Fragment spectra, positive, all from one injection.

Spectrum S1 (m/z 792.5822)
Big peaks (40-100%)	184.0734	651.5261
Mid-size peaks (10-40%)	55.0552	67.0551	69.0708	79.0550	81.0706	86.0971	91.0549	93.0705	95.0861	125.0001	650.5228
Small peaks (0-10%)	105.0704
A weak lead: PC O-38:7, C46H80NO7P, [M+H]+. The selected precursor is its M+2 isotope peak. The spectrum may be mixed. Elutes at 6.4 min. Collision energy 40.

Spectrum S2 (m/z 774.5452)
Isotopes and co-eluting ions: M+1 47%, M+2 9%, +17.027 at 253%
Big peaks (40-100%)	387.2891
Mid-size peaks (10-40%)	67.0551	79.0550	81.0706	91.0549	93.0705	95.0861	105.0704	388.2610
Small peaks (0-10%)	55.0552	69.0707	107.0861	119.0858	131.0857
Composition C45H77NO7P+; not identified further. Class: Glycerophospholipids. Elutes at 6.4 min. Collision energy 40.
Fragment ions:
55.0552 C4H7+
67.0551 C5H7+
69.0707 C5H9+
79.0550 C6H7+
81.0706 C6H9+
91.0549 C7H7+
93.0705 C7H9+
95.0861 C7H11+
105.0704 C8H9+
107.0861 C8H11+
119.0858 C9H11+
131.0857 C10H11+

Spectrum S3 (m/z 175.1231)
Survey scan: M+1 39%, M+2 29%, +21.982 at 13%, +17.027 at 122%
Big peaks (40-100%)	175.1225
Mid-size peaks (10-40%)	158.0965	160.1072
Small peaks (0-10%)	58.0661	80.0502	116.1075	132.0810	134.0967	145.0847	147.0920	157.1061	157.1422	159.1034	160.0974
Losses from the precursor: NH3 to 158.0965, C2H4 to 147.0920. Fragments with one fitting formula: 147.0920 C9H11N2+, 132.0810 C9H10N+, 80.0502 C5H6N+, 58.0661 C3H8N+. No formula scored well. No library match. Elutes at 6.4 min. Collision energy 40.

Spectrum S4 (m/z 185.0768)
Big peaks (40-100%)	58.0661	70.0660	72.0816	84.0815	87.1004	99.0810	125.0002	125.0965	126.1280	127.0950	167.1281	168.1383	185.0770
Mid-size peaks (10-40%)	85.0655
Composition C5H15NO4P+; not identified further. The selected precursor is its M+1 isotope peak. The spectrum may be mixed. Elutes at 6.5 min. Collision energy 40.

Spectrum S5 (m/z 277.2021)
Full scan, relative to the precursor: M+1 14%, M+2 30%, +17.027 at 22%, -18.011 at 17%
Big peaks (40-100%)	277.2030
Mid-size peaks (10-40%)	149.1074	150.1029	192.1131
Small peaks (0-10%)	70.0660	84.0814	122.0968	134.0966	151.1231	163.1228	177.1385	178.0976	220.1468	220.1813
Fragments with one fitting formula: 150.1029 C8H12N3+, 84.0814 C5H10N+, 70.0660 C4H8N+. Often a marker: 84.0814 (lysine or pipecolate immonium), 70.0660 (proline immonium); isomers are possible. No formula scored well. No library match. Elutes at 6.4 min. Collision energy 40.

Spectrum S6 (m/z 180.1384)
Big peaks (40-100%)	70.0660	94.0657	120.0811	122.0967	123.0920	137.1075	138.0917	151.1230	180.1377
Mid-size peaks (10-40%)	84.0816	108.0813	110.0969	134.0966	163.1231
Best ion formula, uncertain: C11H18NO+. The spectrum may be mixed. Elutes at 6.2 min. Collision energy 40.
Fragment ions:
70.0660 C4H8N+
84.0816 C5H10N+ loss of C6H8O
94.0657 C6H8N+ loss of C5H10O
108.0813 C7H10N+ loss of C4H8O
110.0969 C7H12N+ loss of C4H6O
138.0917 C8H12NO+ loss of C3H6
180.1377 precursor

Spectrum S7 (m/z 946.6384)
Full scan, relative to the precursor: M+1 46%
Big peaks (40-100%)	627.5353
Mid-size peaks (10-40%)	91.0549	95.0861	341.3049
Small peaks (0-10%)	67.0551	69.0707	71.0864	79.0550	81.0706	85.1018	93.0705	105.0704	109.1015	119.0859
Fragments with one fitting formula: 119.0859 C9H11+, 105.0704 C8H9+, 95.0861 C7H11+, 93.0705 C7H9+, 91.0549 C7H7+, 81.0706 C6H9+, 79.0550 C6H7+, 71.0864 C5H11+, 67.0551 C5H7+. No formula scored well. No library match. Elutes at 6.3 min. Collision energy 40.

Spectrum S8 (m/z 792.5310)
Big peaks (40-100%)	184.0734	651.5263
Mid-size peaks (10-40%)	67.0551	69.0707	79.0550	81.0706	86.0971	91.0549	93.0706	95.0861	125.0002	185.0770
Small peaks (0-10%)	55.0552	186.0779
Fragments with one fitting formula: 95.0861 C7H11+, 93.0706 C7H9+, 91.0549 C7H7+, 86.0971 C5H12N+, 81.0706 C6H9+, 79.0550 C6H7+, 69.0707 C5H9+, 67.0551 C5H7+. Often a marker: 91.0549 (benzyl or tropylium); isomers are possible. No formula scored well. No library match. The spectrum may be mixed. Elutes at 6.5 min. Collision energy 40.

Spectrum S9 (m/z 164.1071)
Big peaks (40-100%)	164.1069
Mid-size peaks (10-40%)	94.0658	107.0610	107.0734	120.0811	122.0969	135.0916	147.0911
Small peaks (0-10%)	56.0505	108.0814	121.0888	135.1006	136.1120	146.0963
Composition C10H14NO+; not identified further. The spectrum may be mixed. Elutes at 6.2 min. Collision energy 40.
Fragment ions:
56.0505 C3H6N+
94.0658 C6H8N+ loss of C4H6O
107.0734 C7H9N+•
108.0814 C7H10N+ loss of C3H4O
121.0888 C8H11N+•
136.1120 C9H14N+ loss of CO
146.0963 C10H12N+ loss of H2O
164.1069 precursor

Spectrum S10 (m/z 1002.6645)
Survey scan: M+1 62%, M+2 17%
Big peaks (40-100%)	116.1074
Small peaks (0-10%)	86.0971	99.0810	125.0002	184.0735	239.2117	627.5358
Fragments with one fitting formula: 116.1074 C6H14NO+, 99.0810 C6H11O+. No formula scored well. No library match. Elutes at 6.3 min. Collision energy 40.

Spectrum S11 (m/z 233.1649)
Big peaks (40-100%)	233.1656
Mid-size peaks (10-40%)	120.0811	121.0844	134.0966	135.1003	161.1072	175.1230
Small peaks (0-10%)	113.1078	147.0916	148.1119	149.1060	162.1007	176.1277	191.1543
Best ion formula, uncertain: C14H21N2O+. The call may need more than this one scan. The spectrum may be mixed. Elutes at 6.2 min. Collision energy 40.
Fragment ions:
113.1078 C6H13N2+
147.0916 C9H11N2+ loss of C5H10O
148.1119 C10H14N+ loss of C4H7NO
175.1230 C11H15N2+ loss of C3H6O
233.1656 precursor

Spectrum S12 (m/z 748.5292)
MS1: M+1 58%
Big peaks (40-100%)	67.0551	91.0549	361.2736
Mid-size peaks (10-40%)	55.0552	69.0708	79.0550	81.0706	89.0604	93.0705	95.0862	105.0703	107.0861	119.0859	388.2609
Composition C43H75NO7P+; not identified further. Class: Glycerophospholipids. Elutes at 6.3 min. Collision energy 40.
Fragment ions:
55.0552 C4H7+
67.0551 C5H7+
69.0708 C5H9+
79.0550 C6H7+
81.0706 C6H9+
91.0549 C7H7+
93.0705 C7H9+
95.0862 C7H11+
105.0703 C8H9+
107.0861 C8H11+
119.0859 C9H11+

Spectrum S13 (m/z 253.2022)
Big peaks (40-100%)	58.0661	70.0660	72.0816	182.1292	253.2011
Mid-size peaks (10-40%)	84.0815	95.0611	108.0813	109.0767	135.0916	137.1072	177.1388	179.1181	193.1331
Fragments with one fitting formula: 109.0767 C6H9N2+, 108.0813 C7H10N+, 95.0611 C5H7N2+, 84.0815 C5H10N+, 72.0816 C4H10N+, 70.0660 C4H8N+, 58.0661 C3H8N+. Often a marker: 84.0815 (lysine or pipecolate immonium), 70.0660 (proline immonium); isomers are possible. Candidate ion formulas, none certain: C13H25N4O+ 0.26. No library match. The spectrum may be mixed. Elutes at 6.2 min. Collision energy 40.

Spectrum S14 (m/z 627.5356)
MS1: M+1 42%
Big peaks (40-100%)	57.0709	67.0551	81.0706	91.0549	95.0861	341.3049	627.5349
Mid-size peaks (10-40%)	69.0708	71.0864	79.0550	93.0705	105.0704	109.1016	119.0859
Best ion formula, uncertain: C41H71O4+. Elutes at 6.2 min. Collision energy 40.
Fragment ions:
57.0709 C4H9+
67.0551 C5H7+
69.0708 C5H9+
71.0864 C5H11+
79.0550 C6H7+
81.0706 C6H9+
91.0549 C7H7+
93.0705 C7H9+
95.0861 C7H11+
105.0704 C8H9+
109.1016 C8H13+
119.0859 C9H11+
627.5349 precursor

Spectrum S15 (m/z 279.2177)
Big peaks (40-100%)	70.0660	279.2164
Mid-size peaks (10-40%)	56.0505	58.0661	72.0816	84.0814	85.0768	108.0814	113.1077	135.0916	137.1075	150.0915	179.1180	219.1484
Fragments with one fitting formula: 137.1075 C8H13N2+, 113.1077 C6H13N2+, 108.0814 C7H10N+, 85.0768 C4H9N2+, 84.0814 C5H10N+, 72.0816 C4H10N+, 70.0660 C4H8N+, 58.0661 C3H8N+. Often a marker: 84.0814 (lysine or pipecolate immonium), 70.0660 (proline immonium); isomers are possible. Candidate ion formulas, none certain: C15H27N4O+ 0.14. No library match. The spectrum may be mixed. Elutes at 6.2 min. Collision energy 40.

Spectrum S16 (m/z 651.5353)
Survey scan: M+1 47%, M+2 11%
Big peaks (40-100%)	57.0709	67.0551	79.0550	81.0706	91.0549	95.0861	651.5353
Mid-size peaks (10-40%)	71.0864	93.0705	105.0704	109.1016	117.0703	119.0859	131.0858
Best ion formula, uncertain: C43H71O4+. Elutes at 6.2 min. Collision energy 40.
Fragment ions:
57.0709 C4H9+
67.0551 C5H7+
71.0864 C5H11+
79.0550 C6H7+
81.0706 C6H9+
91.0549 C7H7+
93.0705 C7H9+
95.0861 C7H11+
105.0704 C8H9+
109.1016 C8H13+
117.0703 C9H9+
119.0859 C9H11+
131.0858 C10H11+
651.5353 precursor

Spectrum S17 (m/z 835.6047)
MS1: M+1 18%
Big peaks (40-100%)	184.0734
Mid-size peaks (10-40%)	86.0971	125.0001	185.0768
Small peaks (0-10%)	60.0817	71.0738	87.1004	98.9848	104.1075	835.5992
Lipid PC 40:6 (C48H84NO8P, [M+H]+); chains and positions are not fixed. The selected precursor is its M+1 isotope peak. Elutes at 6.4 min. Collision energy 40.

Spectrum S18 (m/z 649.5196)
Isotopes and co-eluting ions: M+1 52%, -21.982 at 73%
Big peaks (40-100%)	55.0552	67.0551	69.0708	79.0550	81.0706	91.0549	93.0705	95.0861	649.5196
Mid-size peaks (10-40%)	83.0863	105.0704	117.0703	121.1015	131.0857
C43H69O4+; most likely C43H70O5 as [M+H-H2O]+. No structure assigned. Elutes at 6.4 min. Collision energy 40.
Fragment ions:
55.0552 C4H7+
67.0551 C5H7+
69.0708 C5H9+
79.0550 C6H7+
81.0706 C6H9+
83.0863 C6H11+
91.0549 C7H7+
93.0705 C7H9+
95.0861 C7H11+
105.0704 C8H9+
117.0703 C9H9+
121.1015 C9H13+
131.0857 C10H11+
649.5196 precursor

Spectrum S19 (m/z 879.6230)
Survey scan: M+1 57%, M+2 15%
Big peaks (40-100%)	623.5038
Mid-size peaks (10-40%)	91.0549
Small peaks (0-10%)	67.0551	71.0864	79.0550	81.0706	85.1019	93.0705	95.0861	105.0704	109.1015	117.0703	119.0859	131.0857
Fragments with one fitting formula: 105.0704 C8H9+, 95.0861 C7H11+, 93.0705 C7H9+, 91.0549 C7H7+, 81.0706 C6H9+, 79.0550 C6H7+, 67.0551 C5H7+. No formula scored well. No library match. Elutes at 6.2 min. Collision energy 40.

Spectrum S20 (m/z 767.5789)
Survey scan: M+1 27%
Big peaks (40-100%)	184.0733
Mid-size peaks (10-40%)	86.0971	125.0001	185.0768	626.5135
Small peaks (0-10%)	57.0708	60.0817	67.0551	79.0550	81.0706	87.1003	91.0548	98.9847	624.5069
Composition C44H81NO7P+; not identified further. The selected precursor is its M+1 isotope peak. Elutes at 6.2 min. Collision energy 40.

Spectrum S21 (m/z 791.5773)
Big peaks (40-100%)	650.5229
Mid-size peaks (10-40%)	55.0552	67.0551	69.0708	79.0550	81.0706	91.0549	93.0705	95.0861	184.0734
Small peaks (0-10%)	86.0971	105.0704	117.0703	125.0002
Likely the lipid PC O-38:7 (C46H80NO7P, [M+H]+). The selected precursor is its M+1 isotope peak. The spectrum may be mixed. Elutes at 6.4 min. Collision energy 40.

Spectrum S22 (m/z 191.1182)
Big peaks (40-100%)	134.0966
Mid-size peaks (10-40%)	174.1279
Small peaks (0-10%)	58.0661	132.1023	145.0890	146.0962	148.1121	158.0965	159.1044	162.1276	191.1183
Best ion formula, uncertain: C11H15N2O+. The spectrum may be mixed. Elutes at 6.2 min. Collision energy 40.
Fragment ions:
148.1121 C10H14N+ loss of HNCO
191.1183 precursor

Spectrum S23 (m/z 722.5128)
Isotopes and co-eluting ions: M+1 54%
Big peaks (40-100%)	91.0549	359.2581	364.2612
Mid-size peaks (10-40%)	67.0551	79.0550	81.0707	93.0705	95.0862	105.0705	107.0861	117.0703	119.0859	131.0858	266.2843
Composition C41H73NO7P+; not identified further. Class: Glycerophospholipids. Elutes at 6.3 min. Collision energy 40.
Fragment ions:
67.0551 C5H7+
79.0550 C6H7+
81.0707 C6H9+
91.0549 C7H7+
93.0705 C7H9+
95.0862 C7H11+
105.0705 C8H9+
107.0861 C8H11+
117.0703 C9H9+
119.0859 C9H11+
131.0858 C10H11+

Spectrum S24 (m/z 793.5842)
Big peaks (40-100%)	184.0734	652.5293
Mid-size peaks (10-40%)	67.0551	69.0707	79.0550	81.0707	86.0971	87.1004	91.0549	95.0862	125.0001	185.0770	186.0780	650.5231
Best ion formula, uncertain: C45H82N2O7P+. Another ion of the same compound would help confirm this. The spectrum may be mixed. Elutes at 6.5 min. Collision energy 40.
Fragment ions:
67.0551 C5H7+
69.0707 C5H9+
79.0550 C6H7+
81.0707 C6H9+
86.0971 C5H12N+
91.0549 C7H7+
95.0862 C7H11+
125.0001 C2H6O4P+
184.0734 C5H15NO4P+
652.5293 C35H75NO7P+

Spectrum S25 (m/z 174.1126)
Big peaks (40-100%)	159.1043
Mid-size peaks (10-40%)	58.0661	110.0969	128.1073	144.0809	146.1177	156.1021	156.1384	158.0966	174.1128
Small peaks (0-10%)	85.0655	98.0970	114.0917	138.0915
C8H16NO3+; most likely C8H15NO3 as [M+H]+. No structure assigned. The spectrum may be mixed. Elutes at 6.2 min. Collision energy 40.

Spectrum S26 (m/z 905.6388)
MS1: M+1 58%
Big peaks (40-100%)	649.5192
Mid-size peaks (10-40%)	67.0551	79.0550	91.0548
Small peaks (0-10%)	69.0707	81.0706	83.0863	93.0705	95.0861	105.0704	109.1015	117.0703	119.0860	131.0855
Best ion formula, uncertain: C51H90N2O9P+. Elutes at 6.4 min. Collision energy 40.
Candidates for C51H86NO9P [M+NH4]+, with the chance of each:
CCC=CCC=CCC=CCC=CCC=CCC=CCCC(=O)OC(COC(=O)CCCCCCCCCC=CCCCCCC)COP(=O)(O)OCCNC(=O)CCCCC 16%
CCC=CCC=CCC=CCC=CCC=CCC=CCCC(=O)OCC(COP(=O)(O)OCCNC(=O)CCCCC)OC(=O)CCCCCCCCCC=CCCCCCC 14%
none of these 70%
Fragment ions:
67.0551 C5H7+
69.0707 C5H9+
79.0550 C6H7+
81.0706 C6H9+
91.0548 C7H7+
93.0705 C7H9+
95.0861 C7H11+
105.0704 C8H9+
131.0855 C10H11+

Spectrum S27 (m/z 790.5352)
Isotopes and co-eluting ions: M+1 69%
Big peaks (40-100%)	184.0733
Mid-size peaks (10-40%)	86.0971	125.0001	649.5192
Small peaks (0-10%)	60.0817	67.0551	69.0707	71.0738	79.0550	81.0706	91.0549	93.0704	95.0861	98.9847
Best ion formula, uncertain: C45H77NO8P+. Elutes at 6.5 min. Collision energy 40.
Fragment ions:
60.0817 C3H10N+
67.0551 C5H7+
79.0550 C6H7+
81.0706 C6H9+
86.0971 C5H12N+
91.0549 C7H7+
98.9847 H4O4P+
125.0001 C2H6O4P+
184.0733 C9H12O4+•

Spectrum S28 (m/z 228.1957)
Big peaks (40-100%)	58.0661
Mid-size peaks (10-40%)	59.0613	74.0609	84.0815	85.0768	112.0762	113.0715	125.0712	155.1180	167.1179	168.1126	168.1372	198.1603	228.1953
Best ion formula, uncertain: C13H26NO2+. The spectrum may be mixed. Elutes at 6.2 min. Collision energy 40.
Fragment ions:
58.0661 C3H8N+
74.0609 C3H8NO+
84.0815 C5H10N+
112.0762 C6H10NO+
228.1953 precursor

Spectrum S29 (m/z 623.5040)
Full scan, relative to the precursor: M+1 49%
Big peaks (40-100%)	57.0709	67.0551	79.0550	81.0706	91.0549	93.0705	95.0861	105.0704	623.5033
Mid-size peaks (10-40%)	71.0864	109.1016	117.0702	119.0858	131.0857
Best ion formula, uncertain: C41H67O4+. Elutes at 6.2 min. Collision energy 40.
Fragment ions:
57.0709 C4H9+
67.0551 C5H7+
71.0864 C5H11+
79.0550 C6H7+
81.0706 C6H9+
91.0549 C7H7+
93.0705 C7H9+
95.0861 C7H11+
105.0704 C8H9+
109.1016 C8H13+
117.0702 C9H9+
119.0858 C9H11+
131.0857 C10H11+
623.5033 precursor

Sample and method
Species: Mus musculus
Acquired on: Thermo Q Exactive Plus Orbitrap
Study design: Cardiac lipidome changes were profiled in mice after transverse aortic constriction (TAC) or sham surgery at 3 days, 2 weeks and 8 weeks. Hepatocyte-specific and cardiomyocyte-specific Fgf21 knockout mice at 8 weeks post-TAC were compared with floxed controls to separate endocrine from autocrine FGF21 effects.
This injection: method: positive ion mode, reversed phase C18; material: heart; genotype: Fgf21 floxed control (wild type); time: 8 weeks post-surgery; treatment: transverse aortic constriction
Title: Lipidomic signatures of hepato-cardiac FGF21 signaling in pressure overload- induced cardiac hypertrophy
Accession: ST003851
